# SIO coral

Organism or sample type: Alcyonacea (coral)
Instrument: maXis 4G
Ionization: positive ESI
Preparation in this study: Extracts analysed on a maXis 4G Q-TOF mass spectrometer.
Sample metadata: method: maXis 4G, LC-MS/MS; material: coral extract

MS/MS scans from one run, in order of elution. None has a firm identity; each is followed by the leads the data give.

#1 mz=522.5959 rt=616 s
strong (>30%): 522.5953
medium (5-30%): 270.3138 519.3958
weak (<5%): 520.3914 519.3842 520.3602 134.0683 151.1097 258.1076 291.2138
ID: Composition C36H76N+; not identified further.

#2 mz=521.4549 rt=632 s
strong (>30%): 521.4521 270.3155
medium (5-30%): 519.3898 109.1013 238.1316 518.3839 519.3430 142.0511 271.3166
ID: Composition C33H61O4+; not identified further. This ion alone may not settle the call. Much of the strong signal is not assigned to this ion.

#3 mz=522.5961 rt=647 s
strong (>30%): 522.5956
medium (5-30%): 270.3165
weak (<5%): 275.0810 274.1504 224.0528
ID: Composition C36H76N+; not identified further.

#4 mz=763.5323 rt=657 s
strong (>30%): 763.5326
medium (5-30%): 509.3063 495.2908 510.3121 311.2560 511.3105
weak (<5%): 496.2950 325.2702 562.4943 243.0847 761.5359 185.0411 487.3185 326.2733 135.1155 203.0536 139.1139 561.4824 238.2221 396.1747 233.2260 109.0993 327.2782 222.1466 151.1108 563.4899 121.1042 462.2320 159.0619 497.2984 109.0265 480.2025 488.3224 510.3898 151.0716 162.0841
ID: Tentative composition C42H76NaO10+.
Peaks:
- 109.0265 C4H6NaO2+
- 135.1155 C10H15+
- 151.0716 C7H12NaO2+
- 151.1108 C10H15O+
- 159.0619 C5H12NaO4+
- 185.0411 C6H10NaO5+
- 203.0536 C8H11O6+
- 233.2260 C17H29+
- 243.0847 C11H15O6+
- 325.2702 C18H38NaO3+
- 495.2908 C25H44NaO8+
- 509.3063 C26H46NaO8+
- 561.4824 C34H66NaO4+
- 763.5326 precursor

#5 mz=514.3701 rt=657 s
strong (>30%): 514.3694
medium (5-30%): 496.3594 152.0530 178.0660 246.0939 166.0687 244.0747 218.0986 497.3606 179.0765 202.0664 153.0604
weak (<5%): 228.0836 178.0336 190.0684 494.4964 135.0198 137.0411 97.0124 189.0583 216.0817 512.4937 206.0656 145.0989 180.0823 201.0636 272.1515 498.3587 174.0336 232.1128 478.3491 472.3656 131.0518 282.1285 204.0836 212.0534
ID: Neutral losses: H2O to 496.3594, 2 H2O to 478.3491.

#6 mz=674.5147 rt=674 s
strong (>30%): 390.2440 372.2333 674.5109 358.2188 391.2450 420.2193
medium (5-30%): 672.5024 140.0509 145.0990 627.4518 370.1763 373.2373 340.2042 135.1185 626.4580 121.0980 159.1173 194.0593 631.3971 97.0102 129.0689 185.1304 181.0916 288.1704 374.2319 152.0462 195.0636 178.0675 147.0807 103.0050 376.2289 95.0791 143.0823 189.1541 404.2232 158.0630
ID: Small ions: 129.0689 C10H9+.

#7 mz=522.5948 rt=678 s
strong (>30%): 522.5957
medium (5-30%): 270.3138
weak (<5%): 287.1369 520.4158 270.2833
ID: Tentative composition C36H76N+.

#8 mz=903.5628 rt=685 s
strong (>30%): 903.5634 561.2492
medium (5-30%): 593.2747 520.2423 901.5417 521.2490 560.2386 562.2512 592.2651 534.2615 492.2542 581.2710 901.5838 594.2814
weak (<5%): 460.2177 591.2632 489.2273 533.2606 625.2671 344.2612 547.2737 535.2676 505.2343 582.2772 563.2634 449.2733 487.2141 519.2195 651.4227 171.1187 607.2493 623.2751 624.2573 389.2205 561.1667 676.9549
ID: Tentative composition C55H75N4O7+. Likely class: Tetrapyrroles and derivatives.
Peaks:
- 389.2205 C25H29N2O2+
- 449.2733 C23H37N4O5+
- 487.2141 C36H27N2+
- 519.2195 C28H31N4O6+
- 520.2423 C29H34N3O6+
- 521.2490 C31H37O7+
- 533.2606 C31H37N2O6+
- 534.2615 C35H36NO4+
- 561.2492 C34H33N4O4+
- 563.2634 C34H35N4O4+
- 581.2710 C34H37N4O5+
- 592.2651 C37H38NO6+
- 593.2747 C35H37N4O5+
- 594.2814 C37H40NO6+
- 623.2751 C37H39N2O7+
- 625.2671 C35H37N4O7+
- 903.5634 precursor
Possible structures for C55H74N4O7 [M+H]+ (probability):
- C=Cc1c(C)c2cc3nc(c4c5nc(cc6[nH]c(cc1[nH]2)c(C)c6CC)C(C)=C5C(=O)OC4(O)C(=O)OC)C(CCC(=O)OCC=C(C)CCCC(C)CCCC(C)CCCC(C)C)C3C (0.18)
- C=Cc1c(C)c2cc3nc(c4c5nc(cc6[nH]c(cc1[nH]2)c(C)c6CC)C(C)=C5C1(O)OOC41C(=O)OC)C(CCC(=O)OCC=C(C)CCCC(C)CCCC(C)CCCC(C)C)C3C (0.08)
- something else (0.74)

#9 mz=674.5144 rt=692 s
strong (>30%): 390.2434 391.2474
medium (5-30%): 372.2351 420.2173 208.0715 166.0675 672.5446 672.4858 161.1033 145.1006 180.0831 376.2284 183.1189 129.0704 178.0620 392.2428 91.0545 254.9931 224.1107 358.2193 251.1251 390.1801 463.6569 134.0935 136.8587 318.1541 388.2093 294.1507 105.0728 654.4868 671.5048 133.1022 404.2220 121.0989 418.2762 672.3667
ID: Small ions: 145.1006 C11H13+, 91.0545 C7H7+.

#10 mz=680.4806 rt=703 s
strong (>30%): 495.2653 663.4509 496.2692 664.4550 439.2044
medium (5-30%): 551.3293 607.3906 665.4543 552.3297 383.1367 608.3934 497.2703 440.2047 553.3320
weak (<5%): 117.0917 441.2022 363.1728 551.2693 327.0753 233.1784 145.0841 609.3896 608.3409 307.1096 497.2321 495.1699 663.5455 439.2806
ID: [M+NH4]+ of C42H63O4P, probably Tris(2,4-di-tert-butylphenyl)phosphate, CC(C)(C)c1ccc(OP(=O)(Oc2ccc(C(C)(C)C)cc2C(C)(C)C)Oc2ccc(C(C)(C)C)cc2C(C)(C)C)c(C(C)(C)C)c1. Likely class: Organic phosphoric acids and derivatives.
Peaks:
- 495.2653 C30H40O4P+
- 551.3293 C34H48O4P+
- 607.3906 C38H56O4P+ (C4H11N lost)
- 663.4509 C42H64O4P+ (NH3 lost)
- 665.4543 C41H64NO4P+•
Possible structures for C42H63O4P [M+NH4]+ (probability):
- Tris(2,4-di-tert-butylphenyl)phosphate, CC(C)(C)c1ccc(OP(=O)(Oc2ccc(C(C)(C)C)cc2C(C)(C)C)Oc2ccc(C(C)(C)C)cc2C(C)(C)C)c(C(C)(C)C)c1 (0.78)
- something else (0.22)
